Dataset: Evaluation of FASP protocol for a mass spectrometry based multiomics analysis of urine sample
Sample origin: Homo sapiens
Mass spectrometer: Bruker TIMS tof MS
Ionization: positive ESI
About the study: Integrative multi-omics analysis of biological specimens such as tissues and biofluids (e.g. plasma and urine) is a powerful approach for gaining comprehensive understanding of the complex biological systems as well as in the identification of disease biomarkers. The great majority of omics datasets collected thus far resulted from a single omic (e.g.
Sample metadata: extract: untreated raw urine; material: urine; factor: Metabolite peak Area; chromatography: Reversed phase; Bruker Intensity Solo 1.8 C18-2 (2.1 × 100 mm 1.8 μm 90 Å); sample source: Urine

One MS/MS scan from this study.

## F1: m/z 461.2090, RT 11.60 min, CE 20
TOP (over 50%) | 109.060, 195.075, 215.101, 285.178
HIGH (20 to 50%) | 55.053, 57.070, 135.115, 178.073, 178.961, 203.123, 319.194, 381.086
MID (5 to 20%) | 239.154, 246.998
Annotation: Neutral losses: C6H8O6 to 285.178. Low-mass fragments fit 57.070 C4H9+, 55.053 C4H7+.
